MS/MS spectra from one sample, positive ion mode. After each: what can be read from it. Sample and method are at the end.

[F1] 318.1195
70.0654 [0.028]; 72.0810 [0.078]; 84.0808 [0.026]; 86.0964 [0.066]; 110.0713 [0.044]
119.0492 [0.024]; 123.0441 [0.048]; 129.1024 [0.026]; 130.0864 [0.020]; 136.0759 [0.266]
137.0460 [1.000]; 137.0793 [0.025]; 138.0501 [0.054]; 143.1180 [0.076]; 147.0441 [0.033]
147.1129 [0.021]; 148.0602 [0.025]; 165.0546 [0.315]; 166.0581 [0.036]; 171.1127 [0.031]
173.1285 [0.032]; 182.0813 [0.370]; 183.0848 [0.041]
By mass alone: 86.0964 C5H12N+, 72.0810 C4H10N+. It comes off at 0.4 min.

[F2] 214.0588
55.0547 [0.027]; 70.0654 [0.277] = C4H8N+; 72.0810 [0.556] = C4H10N+; 84.0444 [0.025]; 84.0809 [0.090] = C5H10N+
84.9599 [0.026]; 86.0965 [0.042] = C5H12N+; 110.0714 [0.054] = C5H8N3+; 116.0707 [1.000] = C5H10NO2+ from *CCCC(N)C(=O)O; 117.0740 [0.021]
126.0911 [0.020]; 142.0350 [0.028]; 160.0454 [0.031]; 170.0299 [0.122]; 187.0567 [0.023]
188.0409 [0.066]; 198.0611 [0.024]; 206.0518 [0.026]; 214.0567 [0.120] = C6H13KN3O3+ (precursor)
Likely Citrulline, NC(=O)NCCCC(N)C(=O)O (C6H13N3O3, [M+K]+). Confidence 0.84. It comes off at 0.3 min.
Structure candidates for C6H13N3O3 [M+K]+, most likely first: Citrulline, NC(=O)NCCCC(N)C(=O)O 0.84; none of these 0.16

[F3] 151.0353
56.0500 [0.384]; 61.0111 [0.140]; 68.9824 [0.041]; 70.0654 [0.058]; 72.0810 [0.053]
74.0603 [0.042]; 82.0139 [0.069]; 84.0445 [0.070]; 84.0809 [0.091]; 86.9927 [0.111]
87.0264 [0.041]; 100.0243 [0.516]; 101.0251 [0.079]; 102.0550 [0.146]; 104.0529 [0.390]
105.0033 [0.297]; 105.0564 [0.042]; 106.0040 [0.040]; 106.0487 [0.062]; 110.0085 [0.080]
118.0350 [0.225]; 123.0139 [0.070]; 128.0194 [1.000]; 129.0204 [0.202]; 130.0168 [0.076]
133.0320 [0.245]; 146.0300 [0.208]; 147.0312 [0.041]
Likely magnesium adduct ion: MgC5H7N2O2+. A better scan would help confirm this. Confidence 0.77. It comes off at 0.3 min.

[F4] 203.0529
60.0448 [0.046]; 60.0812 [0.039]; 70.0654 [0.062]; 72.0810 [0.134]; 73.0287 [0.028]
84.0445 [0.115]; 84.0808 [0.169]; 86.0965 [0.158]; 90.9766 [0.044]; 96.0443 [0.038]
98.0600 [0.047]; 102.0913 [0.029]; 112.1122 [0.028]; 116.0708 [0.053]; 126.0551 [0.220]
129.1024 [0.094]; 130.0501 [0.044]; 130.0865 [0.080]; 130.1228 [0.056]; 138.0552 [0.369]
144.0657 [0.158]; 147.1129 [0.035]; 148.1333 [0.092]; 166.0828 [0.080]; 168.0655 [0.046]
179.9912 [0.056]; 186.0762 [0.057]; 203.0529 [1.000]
By mass alone: 130.0501 C5H8NO3+, 84.0445 C4H6NO+, 73.0287 C3H5O2+, 60.0448 C2H6NO+. It comes off at 0.3 min.

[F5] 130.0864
84.0445 [0.260] = C4H6NO+; 84.0808 [1.000] = C5H10N+; 85.0284 [0.021]; 85.0841 [0.071]; 86.0964 [0.070] = C5H12N+
130.0864 [0.448] = C6H12NO2+ (precursor)
Tentatively Pipecolic acid, O=C(O)C1CCCCN1 (C6H11NO2, [M+H]+). Class: Carboxylic acids and derivatives. Confidence 0.69. It comes off at 0.3 min.
Structure candidates for C6H11NO2 [M+H]+, most likely first: Pipecolic acid, O=C(O)C1CCCCN1 0.69; none of these 0.31

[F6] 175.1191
60.0560 [0.473]; 70.0654 [1.000] = C4H8N+; 71.0687 [0.038]; 72.0810 [0.051] = C4H10N+; 97.0760 [0.020]
112.0870 [0.056] = C5H10N3+; 113.0710 [0.482] = C5H9N2O+; 114.0550 [0.086] = C5H8NO2+; 115.0867 [0.169] = C5H11N2O+; 116.0707 [0.550] = C5H10NO2+ from *CCCC(N)C(=O)O
117.0741 [0.032]; 130.0976 [0.185] = C5H12N3O+; 141.0659 [0.024]; 157.1084 [0.029]; 158.0924 [0.148] = C6H12N3O2+
159.0764 [0.800]; 160.0802 [0.024]; 175.1191 [0.597] = C6H15N4O2+ (precursor)
Likely Arginine, NC(N)=NCCCC(N)C(=O)O (C6H14N4O2, [M+H]+). Class: Carboxylic acids and derivatives. Confidence 0.88. It comes off at 0.3 min.
Structure candidates for C6H14N4O2 [M+H]+, most likely first: Arginine, NC(N)=NCCCC(N)C(=O)O 0.88; none of these 0.12

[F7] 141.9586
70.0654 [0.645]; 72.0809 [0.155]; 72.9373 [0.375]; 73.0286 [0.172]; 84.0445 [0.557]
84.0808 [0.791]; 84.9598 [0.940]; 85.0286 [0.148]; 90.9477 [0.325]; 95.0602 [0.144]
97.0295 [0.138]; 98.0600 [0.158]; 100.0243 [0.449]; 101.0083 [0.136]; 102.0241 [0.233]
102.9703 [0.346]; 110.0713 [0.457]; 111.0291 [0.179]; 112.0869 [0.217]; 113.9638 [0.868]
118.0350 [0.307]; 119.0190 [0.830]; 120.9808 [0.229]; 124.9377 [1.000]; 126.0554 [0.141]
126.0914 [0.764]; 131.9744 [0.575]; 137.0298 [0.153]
Likely iron adduct ion: FeC3H4NO2+. A better scan would help confirm this. Confidence 0.95. It comes off at 0.3 min.

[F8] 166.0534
56.0500 [0.218] = C3H6N+; 60.0448 [0.041] = C2H6NO+; 70.0654 [0.046] = C4H8N+; 72.0810 [0.027]; 74.0239 [1.000] = C2H4NO2+
74.0602 [0.031]; 75.0265 [0.238]; 84.0445 [0.037]; 84.0809 [0.142] = C5H10N+; 84.9597 [0.398]
86.0964 [0.049] = C5H12N+; 95.0493 [0.024]; 95.0603 [0.063]; 102.0550 [0.197] = C4H8NO2+ from *CCC(N)C(=O)O; 102.9702 [0.126]
119.0492 [0.032]; 120.0809 [0.036]; 120.9809 [0.086]; 123.0441 [0.095]; 124.0476 [0.027]
129.1024 [0.061]; 130.0864 [0.078]; 143.9969 [0.025]; 147.1128 [0.059]; 149.0267 [0.135] = C5H9O3S+
150.0550 [0.079]; 156.9747 [0.056]; 166.0529 [0.118] = C5H12NO3S+ (precursor)
Likely Methionine sulfoxide, C[S+]([O-])CCC(N)C(=O)O (C5H11NO3S, [M+H]+). Confidence 0.81. It comes off at 0.3 min.
Structure candidates for C5H11NO3S [M+H]+, most likely first: Methionine sulfoxide, C[S+]([O-])CCC(N)C(=O)O 0.81; none of these 0.19

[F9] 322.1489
60.0812 [0.029] = C3H10N+; 72.0810 [0.014] = C4H10N+; 73.0286 [0.037] = C3H5O2+; 84.0808 [0.012] = C5H10N+; 104.1070 [0.016] = C5H14NO+
111.0441 [0.014] = C6H7O2+; 130.0865 [0.016] = C6H12NO2+; 130.1228 [0.014] = C7H16NO+; 142.9482 [0.118]; 147.1130 [0.019]
148.1332 [0.099] = C7H18NO2+; 155.0338 [0.019] = C7H7O4+; 159.0763 [0.040]; 173.0437 [0.021] = C7H9O5+; 175.1192 [0.019]
176.1031 [0.026]; 178.0087 [0.013]; 190.1436 [0.012] = C9H20NO3+; 191.0769 [0.018]; 192.0247 [0.013]
218.1386 [0.150] = C10H20NO4+; 219.1421 [0.018]; 232.1540 [0.066] = C11H22NO4+; 245.0652 [0.015] = C10H13O7+; 260.1488 [0.026] = C12H22NO5+
262.1280 [0.058] = C11H20NO6+; 304.1381 [0.013] = C13H22NO7+; 322.1491 [1.000] = C13H24NO8+ (precursor)
Tentative composition C13H24NO8+. Confidence 0.75. It comes off at 0.3 min.

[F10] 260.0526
69.0701 [0.026]; 70.0653 [0.058] = C4H8N+; 72.0810 [0.082] = C4H10N+; 84.0445 [0.047] = C4H6NO+; 84.0809 [0.274] = C5H10N+
86.0965 [0.830] = C5H12N+; 87.0554 [0.018]; 87.0998 [0.029]; 100.0757 [0.058] = C5H10NO+; 102.0550 [0.027]
116.0703 [0.017]; 128.0278 [0.023]; 129.1024 [0.196]; 130.0502 [0.086] = C5H8NO3+; 130.0864 [0.154] = C6H12NO2+
143.1182 [0.038]; 144.1020 [0.083]; 147.0766 [0.089]; 147.1129 [0.203]; 148.0607 [0.122] = C5H10NO4+
150.0138 [0.025]; 171.1127 [0.020]; 171.1493 [0.024]; 191.0764 [0.027]; 232.0597 [0.044] = C7H15KNO5+
236.9407 [0.017]; 254.9509 [0.024]; 260.0525 [1.000] = C8H15KNO6+ (precursor)
Likely formula C8H15NO6 ([M+K]+, ion C8H15KNO6+). This ion alone may not settle the call. Confidence 0.70. It comes off at 0.3 min.

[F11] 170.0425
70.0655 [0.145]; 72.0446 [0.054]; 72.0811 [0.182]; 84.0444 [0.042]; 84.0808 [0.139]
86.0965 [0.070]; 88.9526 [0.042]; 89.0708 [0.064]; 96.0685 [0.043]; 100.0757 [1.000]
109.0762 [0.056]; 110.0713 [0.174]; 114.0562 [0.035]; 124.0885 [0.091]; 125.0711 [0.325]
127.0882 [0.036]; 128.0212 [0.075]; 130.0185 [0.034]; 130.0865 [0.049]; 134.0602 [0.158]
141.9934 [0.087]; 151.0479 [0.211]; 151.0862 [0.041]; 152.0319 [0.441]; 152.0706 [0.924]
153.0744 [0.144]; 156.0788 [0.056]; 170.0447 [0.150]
Tentative composition C5H9NNaO4+. Much of the strong signal is not assigned to this ion. It comes off at 0.3 min.

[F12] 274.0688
60.0561 [0.167]; 70.0654 [0.948] = C4H8N+; 72.0810 [0.538] = C4H10N+; 74.0602 [0.082] = C3H8NO+; 84.0444 [0.237] = C4H6NO+
84.0808 [0.602] = C5H10N+; 86.0964 [0.272] = C5H12N+; 101.0709 [0.087]; 102.0549 [0.126] = C4H8NO2+; 116.0707 [0.192] = C5H10NO2+
129.1023 [0.448]; 130.0501 [0.133] = C5H8NO3+; 130.0866 [0.247] = C6H12NO2+; 141.0660 [0.120]; 142.9482 [0.117]
143.1181 [0.123]; 147.1129 [0.220]; 148.0602 [0.103] = C5H10NO4+; 159.0277 [1.000] = C6H7O5+; 159.0762 [0.141]
162.0501 [0.082]; 171.1491 [0.106]; 175.1194 [0.309]; 178.0088 [0.116]; 204.0182 [0.091]
257.1606 [0.140]; 258.1435 [0.125]; 274.0680 [0.153] = C9H17KNO6+ (precursor)
Tentative composition C9H17KNO6+. This ion alone may not settle the call. Confidence 0.57. It comes off at 0.4 min.

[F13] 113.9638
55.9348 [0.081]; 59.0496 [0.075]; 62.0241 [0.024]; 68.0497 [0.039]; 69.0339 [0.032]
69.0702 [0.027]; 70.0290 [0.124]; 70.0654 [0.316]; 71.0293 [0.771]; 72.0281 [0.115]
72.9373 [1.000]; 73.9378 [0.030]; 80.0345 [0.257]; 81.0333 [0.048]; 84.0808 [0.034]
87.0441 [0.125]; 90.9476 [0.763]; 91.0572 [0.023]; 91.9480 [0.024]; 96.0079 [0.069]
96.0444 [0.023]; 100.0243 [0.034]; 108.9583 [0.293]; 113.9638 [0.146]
Likely iron adduct ion: FeC2H4NO+. Confidence 0.97. It comes off at 0.3 min.

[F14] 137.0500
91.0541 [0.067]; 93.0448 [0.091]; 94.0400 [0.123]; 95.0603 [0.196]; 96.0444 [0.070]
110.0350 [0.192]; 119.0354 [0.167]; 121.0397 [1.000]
Unassigned. It comes off at 0.4 min.

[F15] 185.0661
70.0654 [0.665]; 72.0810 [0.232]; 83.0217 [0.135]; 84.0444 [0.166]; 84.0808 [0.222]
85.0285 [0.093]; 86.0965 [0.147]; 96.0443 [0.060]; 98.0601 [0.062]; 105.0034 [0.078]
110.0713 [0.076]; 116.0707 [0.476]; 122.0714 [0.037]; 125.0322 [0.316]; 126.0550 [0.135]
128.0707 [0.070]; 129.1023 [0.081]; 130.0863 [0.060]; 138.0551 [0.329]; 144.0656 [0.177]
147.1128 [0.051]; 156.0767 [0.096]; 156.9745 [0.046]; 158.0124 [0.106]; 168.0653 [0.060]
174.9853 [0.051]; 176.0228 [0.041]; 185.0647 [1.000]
By mass alone: 116.0707 C5H10NO2+, 84.0444 C4H6NO+. It comes off at 0.3 min.

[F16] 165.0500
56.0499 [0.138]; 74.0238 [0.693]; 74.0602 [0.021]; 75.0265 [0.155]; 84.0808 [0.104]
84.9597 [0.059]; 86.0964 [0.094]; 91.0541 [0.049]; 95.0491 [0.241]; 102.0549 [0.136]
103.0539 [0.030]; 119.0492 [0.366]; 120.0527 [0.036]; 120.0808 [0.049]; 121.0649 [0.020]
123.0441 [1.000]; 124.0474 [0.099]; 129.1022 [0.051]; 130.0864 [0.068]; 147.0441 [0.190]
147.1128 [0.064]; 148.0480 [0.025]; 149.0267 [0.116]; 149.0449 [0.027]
By mass alone: 102.0549 C4H8NO2+, 74.0238 C2H4NO2+. It comes off at 0.4 min.

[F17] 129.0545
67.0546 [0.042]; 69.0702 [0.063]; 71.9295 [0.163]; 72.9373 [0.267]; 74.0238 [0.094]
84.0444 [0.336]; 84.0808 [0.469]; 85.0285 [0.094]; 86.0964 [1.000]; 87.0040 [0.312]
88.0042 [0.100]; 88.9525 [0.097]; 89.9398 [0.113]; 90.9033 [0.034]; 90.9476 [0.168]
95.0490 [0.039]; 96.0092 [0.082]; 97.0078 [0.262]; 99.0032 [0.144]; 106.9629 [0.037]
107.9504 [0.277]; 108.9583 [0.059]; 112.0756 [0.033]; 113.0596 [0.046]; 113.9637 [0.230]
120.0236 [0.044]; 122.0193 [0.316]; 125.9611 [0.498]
By mass alone: 85.0285 C4H5O2+, 84.0444 C4H6NO+, 74.0238 C2H4NO2+, 69.0702 C5H9+. It comes off at 0.3 min.

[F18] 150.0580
56.0499 [0.783] = C3H6N+; 61.0110 [0.302] = C2H5S+; 68.9824 [0.054]; 74.0602 [0.075] = C3H8NO+; 82.0139 [0.078]
84.0444 [0.171] = C4H6NO+; 84.0808 [0.070] = C5H10N+; 85.0477 [0.249]; 86.9927 [0.110]; 87.0263 [0.089] = C4H7S+
100.0243 [0.466]; 102.0549 [0.338] = C4H8NO2+; 103.0582 [0.099]; 104.0528 [0.963] = C4H10NS+; 105.0033 [0.224]
105.0565 [0.046]; 110.0085 [0.091]; 118.0350 [0.172]; 120.0033 [0.049]; 123.0139 [0.047]
128.0193 [1.000]; 129.0203 [0.073]; 131.0535 [0.085]; 132.0657 [0.056]; 133.0319 [0.638] = C5H9O2S+
134.0356 [0.043]; 146.0299 [0.178]; 150.0580 [0.098] = C5H12NO2S+ (precursor)
Methionine, CSCCC(N)C(=O)O; C5H11NO2S, [M+H]+. No standard was run. Class: Carboxylic acids and derivatives. Confidence 0.92. It comes off at 0.3 min.
Structure candidates for C5H11NO2S [M+H]+, most likely first: Methionine, CSCCC(N)C(=O)O 0.92; none of these 0.08

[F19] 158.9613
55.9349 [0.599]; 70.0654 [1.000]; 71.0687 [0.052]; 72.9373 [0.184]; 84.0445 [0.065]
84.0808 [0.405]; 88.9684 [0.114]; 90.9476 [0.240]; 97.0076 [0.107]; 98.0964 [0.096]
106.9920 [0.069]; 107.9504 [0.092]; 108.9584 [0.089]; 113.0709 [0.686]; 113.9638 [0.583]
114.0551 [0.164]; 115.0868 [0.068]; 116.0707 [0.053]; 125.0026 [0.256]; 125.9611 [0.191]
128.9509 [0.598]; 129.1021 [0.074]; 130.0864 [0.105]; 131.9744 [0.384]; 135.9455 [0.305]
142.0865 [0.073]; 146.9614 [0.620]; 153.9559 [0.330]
Likely iron adduct ion: FeC3H5NO3+. A better scan would help confirm this. Confidence 0.95. It comes off at 0.3 min.

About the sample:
Sample origin: Mus musculus
Mass spectrometer: Q Exactive
Sample metadata: time: age 10.5 weeks; health: healthy; method: RPLC positive mode Q Exactive; treatment: air (control); material: feces; medium: high-fat diet; genotype: Ldlr knockout
Study: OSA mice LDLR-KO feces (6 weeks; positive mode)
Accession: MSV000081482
